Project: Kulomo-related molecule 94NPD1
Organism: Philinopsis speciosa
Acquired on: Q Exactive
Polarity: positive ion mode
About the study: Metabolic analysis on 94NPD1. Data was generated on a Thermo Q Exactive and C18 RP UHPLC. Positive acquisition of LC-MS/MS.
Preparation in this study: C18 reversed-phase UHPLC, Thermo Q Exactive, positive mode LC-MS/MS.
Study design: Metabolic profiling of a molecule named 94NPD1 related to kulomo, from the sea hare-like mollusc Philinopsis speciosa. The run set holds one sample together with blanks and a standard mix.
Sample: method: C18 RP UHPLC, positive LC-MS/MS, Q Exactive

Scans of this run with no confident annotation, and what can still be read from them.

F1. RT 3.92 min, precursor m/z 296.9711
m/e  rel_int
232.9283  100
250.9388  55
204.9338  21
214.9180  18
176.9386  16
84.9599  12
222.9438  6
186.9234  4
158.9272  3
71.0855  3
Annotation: Reads as inorganic or metal-containing ion.

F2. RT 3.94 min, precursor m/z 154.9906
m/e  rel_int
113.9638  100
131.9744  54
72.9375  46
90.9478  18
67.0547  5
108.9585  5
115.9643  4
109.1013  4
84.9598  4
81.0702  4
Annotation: Reads as inorganic or metal-containing ion.

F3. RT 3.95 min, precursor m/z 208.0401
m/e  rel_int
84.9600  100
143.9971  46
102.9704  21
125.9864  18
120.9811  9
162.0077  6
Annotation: Reads as inorganic or metal-containing ion.

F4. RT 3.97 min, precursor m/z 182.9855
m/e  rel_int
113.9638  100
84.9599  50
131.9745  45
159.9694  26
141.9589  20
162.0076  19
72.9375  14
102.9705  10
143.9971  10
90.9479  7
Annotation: Reads as inorganic or metal-containing ion.

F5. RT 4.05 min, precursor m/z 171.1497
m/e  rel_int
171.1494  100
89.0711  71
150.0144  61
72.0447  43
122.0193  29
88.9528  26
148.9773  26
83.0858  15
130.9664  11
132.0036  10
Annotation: The ion is C9H19N2O+. This scan alone may not settle the call.

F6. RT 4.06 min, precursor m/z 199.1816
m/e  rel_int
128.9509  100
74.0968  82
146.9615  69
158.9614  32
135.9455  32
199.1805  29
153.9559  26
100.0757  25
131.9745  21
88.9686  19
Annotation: Tentative composition C11H23N2O+. This scan alone may not settle the call. Some main peaks are unassigned, so the spectrum may be mixed.

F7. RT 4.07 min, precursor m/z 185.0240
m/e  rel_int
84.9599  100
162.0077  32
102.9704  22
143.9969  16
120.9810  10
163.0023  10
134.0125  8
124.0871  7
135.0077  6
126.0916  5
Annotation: Likely calcium adduct ion: CaC5H9N2O3+.

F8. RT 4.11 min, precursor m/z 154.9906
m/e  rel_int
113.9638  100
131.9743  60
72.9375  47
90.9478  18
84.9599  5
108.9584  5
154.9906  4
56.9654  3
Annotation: Reads as inorganic or metal-containing ion.

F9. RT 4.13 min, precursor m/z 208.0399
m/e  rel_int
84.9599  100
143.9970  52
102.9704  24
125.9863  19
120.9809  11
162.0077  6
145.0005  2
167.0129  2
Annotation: Reads as inorganic or metal-containing ion.

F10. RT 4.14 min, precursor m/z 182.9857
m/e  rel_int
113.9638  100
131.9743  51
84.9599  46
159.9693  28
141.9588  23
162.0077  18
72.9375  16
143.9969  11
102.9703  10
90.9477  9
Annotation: Reads as inorganic or metal-containing ion.

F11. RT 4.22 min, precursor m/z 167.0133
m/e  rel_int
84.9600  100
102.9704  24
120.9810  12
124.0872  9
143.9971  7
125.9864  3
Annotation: Reads as inorganic or metal-containing ion.

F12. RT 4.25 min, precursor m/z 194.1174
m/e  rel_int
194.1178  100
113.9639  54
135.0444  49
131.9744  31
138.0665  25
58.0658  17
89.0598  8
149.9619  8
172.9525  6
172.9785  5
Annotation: Likely formula C11H15NO2 ([M+H]+, ion C11H16NO2+).

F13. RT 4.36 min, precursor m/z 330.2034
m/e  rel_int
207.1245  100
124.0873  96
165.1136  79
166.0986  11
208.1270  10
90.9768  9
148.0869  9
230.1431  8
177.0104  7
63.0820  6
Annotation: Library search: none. Ranked ion formulas (unconfirmed): C15H28N3O5+ 0.20.

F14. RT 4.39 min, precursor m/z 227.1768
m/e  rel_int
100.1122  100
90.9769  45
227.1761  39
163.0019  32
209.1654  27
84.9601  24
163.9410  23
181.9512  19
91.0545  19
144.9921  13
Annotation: Tentative composition C12H23N2O2+. This scan alone may not settle the call.

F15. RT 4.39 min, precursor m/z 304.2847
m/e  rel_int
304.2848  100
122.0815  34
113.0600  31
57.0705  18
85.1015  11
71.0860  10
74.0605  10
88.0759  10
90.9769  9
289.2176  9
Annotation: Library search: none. Ranked ion formulas (unconfirmed): C17H38NO3+ 0.42. Small ions: 88.0759 C4H10NO+, 85.1015 C6H13+, 74.0605 C3H8NO+, 71.0860 C5H11+, 57.0705 C4H9+.

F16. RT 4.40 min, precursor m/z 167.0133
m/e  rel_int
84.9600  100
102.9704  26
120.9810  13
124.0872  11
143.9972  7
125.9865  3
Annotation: Reads as inorganic or metal-containing ion.

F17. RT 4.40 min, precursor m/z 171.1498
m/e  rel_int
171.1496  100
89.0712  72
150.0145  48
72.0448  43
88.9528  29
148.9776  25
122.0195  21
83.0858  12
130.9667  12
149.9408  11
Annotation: [M+H]+ of C9H18N2O; best candidate, uncertain: 3-Cyclohexyl-1,1-dimethylurea, CN(C)C(=O)NC1CCCCC1.

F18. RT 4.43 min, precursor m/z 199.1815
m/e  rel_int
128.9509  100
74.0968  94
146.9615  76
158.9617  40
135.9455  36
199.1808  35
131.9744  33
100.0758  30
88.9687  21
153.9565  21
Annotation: Likely formula C11H22N2O ([M+H]+, ion C11H23N2O+). Some main peaks are unassigned, so the spectrum may be mixed.

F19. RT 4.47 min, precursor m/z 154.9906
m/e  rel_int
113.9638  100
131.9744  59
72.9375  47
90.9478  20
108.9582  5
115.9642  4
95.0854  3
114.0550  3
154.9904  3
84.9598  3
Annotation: Reads as inorganic or metal-containing ion.

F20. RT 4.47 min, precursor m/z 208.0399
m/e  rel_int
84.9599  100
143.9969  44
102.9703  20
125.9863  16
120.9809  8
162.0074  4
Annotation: Reads as inorganic or metal-containing ion.

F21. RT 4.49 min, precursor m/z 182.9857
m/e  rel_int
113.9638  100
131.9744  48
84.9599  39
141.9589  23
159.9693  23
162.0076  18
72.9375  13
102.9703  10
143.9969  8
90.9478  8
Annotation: Reads as inorganic or metal-containing ion.

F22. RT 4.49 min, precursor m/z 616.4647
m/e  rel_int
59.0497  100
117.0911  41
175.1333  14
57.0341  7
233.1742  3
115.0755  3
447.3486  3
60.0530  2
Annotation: Likely PPG (10), CC(O)COC(C)COC(C)COC(C)COC(C)COC(C)COC(C)COC(C)COC(C)COC(C)CO (C30H62O11, [M+NH4]+).
Possible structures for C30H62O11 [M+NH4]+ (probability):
  PPG (10), CC(O)COC(C)COC(C)COC(C)COC(C)COC(C)COC(C)COC(C)COC(C)COC(C)CO: 0.81
  CC(O)COC(C)COC(C)COC(C)COC(C)COCC(C)OCC(C)OCC(C)OCC(C)OCC(C)O: 0.06
  not listed: 0.13
Peak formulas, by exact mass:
  57.0341 C3H5O+
  59.0497 C3H7O+
  117.0911 C6H13O2+
  175.1333 C9H19O3+

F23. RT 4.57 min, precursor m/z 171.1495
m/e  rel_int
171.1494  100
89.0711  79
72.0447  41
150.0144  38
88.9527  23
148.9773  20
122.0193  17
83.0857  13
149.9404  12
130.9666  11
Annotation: [M+H]+ of C9H18N2O; best candidate, uncertain: 3-Cyclohexyl-1,1-dimethylurea, CN(C)C(=O)NC1CCCCC1.
Possible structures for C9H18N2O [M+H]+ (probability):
  3-Cyclohexyl-1,1-dimethylurea, CN(C)C(=O)NC1CCCCC1: 0.61
  not listed: 0.39
Peak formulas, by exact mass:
  72.0447 C3H6NO+ (loss of C6H13N)
  83.0857 C6H11+ (loss of C3H8N2O)
  89.0711 C3H9N2O+ (loss of C6H10)
  171.1494 precursor

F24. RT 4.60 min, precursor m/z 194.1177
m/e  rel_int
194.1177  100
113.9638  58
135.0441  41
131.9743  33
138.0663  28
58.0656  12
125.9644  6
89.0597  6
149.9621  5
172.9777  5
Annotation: Likely formula C11H15NO2 ([M+H]+, ion C11H16NO2+).

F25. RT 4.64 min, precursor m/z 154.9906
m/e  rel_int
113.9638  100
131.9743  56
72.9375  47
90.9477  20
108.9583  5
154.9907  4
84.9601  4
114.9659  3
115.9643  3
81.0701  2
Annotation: Reads as inorganic or metal-containing ion.

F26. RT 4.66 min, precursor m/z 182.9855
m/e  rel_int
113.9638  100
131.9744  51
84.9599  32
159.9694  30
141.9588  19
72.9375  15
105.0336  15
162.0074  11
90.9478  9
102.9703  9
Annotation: Reads as inorganic or metal-containing ion.

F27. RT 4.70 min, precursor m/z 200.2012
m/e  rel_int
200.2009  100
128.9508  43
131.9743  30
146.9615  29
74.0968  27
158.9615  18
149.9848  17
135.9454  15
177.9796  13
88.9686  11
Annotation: Tentative composition C12H26NO+. This scan alone may not settle the call. Some main peaks are unassigned, so the spectrum may be mixed.

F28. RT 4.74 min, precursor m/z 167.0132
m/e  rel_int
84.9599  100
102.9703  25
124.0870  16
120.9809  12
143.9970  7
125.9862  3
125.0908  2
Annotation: Reads as inorganic or metal-containing ion.

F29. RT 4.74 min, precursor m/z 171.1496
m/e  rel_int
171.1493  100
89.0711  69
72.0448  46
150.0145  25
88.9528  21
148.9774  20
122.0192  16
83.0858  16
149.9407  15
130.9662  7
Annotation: [M+H]+ of C9H18N2O; best candidate, uncertain: 3-Cyclohexyl-1,1-dimethylurea, CN(C)C(=O)NC1CCCCC1.
Possible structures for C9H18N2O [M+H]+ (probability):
  3-Cyclohexyl-1,1-dimethylurea, CN(C)C(=O)NC1CCCCC1: 0.61
  not listed: 0.39
Peak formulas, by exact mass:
  72.0448 C3H6NO+ (loss of C6H13N)
  83.0858 C6H11+ (loss of C3H8N2O)
  89.0711 C3H9N2O+ (loss of C6H10)
  171.1493 precursor

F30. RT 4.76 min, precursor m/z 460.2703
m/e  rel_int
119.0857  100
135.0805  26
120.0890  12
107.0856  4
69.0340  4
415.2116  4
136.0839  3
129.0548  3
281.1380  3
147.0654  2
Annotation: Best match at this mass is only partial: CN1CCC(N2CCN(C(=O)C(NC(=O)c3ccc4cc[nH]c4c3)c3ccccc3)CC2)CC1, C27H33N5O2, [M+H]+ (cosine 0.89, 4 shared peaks). No confident formula.
